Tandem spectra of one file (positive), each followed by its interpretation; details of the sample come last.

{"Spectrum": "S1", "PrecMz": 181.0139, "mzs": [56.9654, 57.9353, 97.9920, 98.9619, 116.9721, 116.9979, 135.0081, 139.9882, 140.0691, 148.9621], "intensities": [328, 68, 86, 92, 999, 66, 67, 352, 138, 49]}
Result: Reads as inorganic or metal-containing ion. Estimated probability 0.80. Retention 271 s.

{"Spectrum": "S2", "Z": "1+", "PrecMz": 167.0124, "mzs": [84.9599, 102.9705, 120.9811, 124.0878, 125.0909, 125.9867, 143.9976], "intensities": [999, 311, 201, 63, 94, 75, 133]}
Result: Reads as inorganic or metal-containing ion. Estimated probability 0.80. Retention 274 s.

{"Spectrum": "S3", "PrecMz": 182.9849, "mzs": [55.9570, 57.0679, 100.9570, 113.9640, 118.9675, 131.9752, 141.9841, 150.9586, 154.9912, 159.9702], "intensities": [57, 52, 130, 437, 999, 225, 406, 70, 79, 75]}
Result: Reads as inorganic or metal-containing ion. Estimated probability 0.80. Retention 280 s.

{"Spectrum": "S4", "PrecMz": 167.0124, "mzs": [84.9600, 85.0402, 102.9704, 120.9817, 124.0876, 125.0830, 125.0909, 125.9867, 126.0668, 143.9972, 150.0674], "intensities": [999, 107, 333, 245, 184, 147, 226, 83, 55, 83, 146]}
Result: Reads as inorganic or metal-containing ion. Estimated probability 0.80. Retention 303 s.

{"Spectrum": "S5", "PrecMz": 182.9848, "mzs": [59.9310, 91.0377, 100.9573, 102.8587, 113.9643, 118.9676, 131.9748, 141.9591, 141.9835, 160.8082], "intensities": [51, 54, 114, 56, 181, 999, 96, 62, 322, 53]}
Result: Reads as inorganic or metal-containing ion. Estimated probability 0.80. Retention 310 s.

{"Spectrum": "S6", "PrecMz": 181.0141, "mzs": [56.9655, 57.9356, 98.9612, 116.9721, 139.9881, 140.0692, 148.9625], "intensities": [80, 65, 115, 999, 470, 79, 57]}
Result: Reads as inorganic or metal-containing ion. Estimated probability 0.80. Retention 315 s.

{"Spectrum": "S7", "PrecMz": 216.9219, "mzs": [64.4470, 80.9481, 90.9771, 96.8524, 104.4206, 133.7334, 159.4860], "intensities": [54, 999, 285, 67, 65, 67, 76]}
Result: Probably not a sample metabolite as such: salt cluster ion, C2H2O4ClNa4+. Estimated probability 0.97. Retention 335 s.

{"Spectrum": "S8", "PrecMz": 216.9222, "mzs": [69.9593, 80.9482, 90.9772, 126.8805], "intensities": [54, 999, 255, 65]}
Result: Reads as inorganic or metal-containing ion. Estimated probability 0.65. Retention 351 s.

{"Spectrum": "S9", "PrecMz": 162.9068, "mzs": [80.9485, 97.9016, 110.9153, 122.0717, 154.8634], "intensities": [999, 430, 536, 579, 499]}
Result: Reads as inorganic or metal-containing ion. Estimated probability 0.65. Retention 359 s.

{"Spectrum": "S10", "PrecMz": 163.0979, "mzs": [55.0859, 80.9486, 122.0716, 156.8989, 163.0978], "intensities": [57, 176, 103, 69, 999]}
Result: Tentative composition C8H11N4+. A better scan would help confirm this. Retention 372 s.

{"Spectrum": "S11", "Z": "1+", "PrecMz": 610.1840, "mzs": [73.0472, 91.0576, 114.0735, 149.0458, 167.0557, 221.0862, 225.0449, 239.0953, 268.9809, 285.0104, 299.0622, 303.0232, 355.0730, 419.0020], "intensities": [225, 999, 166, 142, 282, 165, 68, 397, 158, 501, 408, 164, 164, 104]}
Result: Reads as siloxane background ion. Estimated probability 0.95. Retention 411 s.

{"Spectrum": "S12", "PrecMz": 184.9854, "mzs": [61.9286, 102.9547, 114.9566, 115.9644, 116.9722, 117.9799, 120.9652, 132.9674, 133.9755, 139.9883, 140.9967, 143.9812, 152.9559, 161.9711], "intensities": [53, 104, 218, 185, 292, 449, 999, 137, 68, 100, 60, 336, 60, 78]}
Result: Reads as inorganic or metal-containing ion. Estimated probability 0.80. Retention 471 s.

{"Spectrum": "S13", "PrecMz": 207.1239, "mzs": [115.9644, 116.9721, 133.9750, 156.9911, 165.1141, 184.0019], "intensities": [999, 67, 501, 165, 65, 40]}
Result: Composition C10H15N4O+; not identified further. A better scan would help confirm this. Much of the strong signal is not assigned to this ion. Retention 472 s.

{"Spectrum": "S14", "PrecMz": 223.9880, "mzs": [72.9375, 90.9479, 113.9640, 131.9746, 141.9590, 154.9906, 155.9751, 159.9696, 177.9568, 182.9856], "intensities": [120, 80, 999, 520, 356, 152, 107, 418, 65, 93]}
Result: Reads as inorganic or metal-containing ion. Estimated probability 0.80. Retention 472 s.

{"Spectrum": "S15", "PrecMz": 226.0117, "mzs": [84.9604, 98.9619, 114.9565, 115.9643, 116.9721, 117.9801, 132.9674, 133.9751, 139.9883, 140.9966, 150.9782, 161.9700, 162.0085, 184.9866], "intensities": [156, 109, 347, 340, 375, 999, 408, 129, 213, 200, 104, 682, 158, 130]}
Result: Reads as inorganic or metal-containing ion. Estimated probability 0.80. Retention 473 s.

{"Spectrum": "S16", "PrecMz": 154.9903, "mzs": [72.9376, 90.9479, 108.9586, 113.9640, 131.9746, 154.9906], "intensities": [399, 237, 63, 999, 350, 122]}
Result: Reads as inorganic or metal-containing ion. Estimated probability 0.80. Retention 473 s.

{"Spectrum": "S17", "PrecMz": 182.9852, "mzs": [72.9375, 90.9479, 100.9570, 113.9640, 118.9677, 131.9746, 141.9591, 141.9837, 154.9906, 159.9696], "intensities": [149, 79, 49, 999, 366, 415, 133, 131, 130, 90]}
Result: Reads as inorganic or metal-containing ion. Estimated probability 0.80. Retention 474 s.

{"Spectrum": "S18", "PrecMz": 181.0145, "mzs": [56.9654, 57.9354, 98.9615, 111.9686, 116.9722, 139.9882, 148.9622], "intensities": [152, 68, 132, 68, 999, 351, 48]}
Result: Reads as inorganic or metal-containing ion. Estimated probability 0.80. Retention 474 s.

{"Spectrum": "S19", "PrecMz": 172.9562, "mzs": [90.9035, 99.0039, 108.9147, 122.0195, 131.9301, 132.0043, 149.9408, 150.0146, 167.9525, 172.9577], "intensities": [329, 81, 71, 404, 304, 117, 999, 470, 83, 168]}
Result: Probably not a sample metabolite as such: iron adduct ion, FeC4H6N2Cl+. A better scan would help confirm this. Estimated probability 0.95. Retention 474 s.

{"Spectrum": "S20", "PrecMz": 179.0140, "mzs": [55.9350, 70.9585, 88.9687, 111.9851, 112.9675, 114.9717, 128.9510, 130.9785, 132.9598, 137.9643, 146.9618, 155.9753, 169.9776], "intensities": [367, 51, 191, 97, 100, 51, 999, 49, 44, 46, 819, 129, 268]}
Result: Reads as inorganic or metal-containing ion. Estimated probability 0.80. Retention 474 s.

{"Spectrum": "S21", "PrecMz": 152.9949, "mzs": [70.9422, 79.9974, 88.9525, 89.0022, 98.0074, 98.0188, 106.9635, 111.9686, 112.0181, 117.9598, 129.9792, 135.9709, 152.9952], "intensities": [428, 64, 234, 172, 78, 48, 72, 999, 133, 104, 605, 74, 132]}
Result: Reads as inorganic or metal-containing ion. Estimated probability 0.80. Retention 475 s.

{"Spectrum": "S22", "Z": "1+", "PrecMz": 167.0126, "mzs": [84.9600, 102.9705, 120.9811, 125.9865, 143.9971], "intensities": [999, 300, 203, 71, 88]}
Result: Reads as inorganic or metal-containing ion. Estimated probability 0.80. Retention 475 s.

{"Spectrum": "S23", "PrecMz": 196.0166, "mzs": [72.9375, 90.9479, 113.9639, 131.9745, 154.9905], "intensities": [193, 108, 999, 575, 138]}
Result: Reads as inorganic or metal-containing ion. Estimated probability 0.80. Retention 475 s.

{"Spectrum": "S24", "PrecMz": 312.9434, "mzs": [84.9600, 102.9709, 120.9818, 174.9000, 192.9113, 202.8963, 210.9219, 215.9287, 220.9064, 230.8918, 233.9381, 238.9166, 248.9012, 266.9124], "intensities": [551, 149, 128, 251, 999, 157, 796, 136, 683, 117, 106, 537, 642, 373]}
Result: Reads as inorganic or metal-containing ion. Estimated probability 0.80. Retention 476 s.

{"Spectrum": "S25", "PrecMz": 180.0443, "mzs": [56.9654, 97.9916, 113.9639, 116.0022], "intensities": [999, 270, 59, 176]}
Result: Probably not a sample metabolite as such: calcium adduct ion, CaC6H10N3O+. Estimated probability 0.94. Retention 476 s.

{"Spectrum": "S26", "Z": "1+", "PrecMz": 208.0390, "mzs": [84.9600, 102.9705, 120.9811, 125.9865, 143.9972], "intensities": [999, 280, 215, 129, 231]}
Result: Probably not a sample metabolite as such: calcium adduct ion, CaC7H10N3O2+. Estimated probability 0.80. Retention 477 s.

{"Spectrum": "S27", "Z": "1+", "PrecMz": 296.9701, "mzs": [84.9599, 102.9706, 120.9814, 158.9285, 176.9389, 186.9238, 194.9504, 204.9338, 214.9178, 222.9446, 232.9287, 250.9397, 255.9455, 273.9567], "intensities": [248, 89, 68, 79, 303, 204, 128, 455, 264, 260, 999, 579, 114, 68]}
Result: Reads as inorganic or metal-containing ion. Estimated probability 0.80. Retention 477 s.

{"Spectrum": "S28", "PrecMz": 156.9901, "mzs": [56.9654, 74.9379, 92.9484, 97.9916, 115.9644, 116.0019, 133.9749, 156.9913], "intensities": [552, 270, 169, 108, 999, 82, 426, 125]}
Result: Reads as inorganic or metal-containing ion. Estimated probability 0.80. Retention 477 s.

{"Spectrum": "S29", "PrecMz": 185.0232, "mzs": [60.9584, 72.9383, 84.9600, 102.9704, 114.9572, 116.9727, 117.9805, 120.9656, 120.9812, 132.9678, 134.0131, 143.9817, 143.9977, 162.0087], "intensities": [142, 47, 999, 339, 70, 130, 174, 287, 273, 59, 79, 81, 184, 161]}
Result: Reads as inorganic or metal-containing ion. Estimated probability 0.80. Retention 477 s.

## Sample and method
Acquired on: Q Exactive
Run type: blank
Method: Q Exactive
Dataset: ThermoFisher vial caps septum contaminants
Accession: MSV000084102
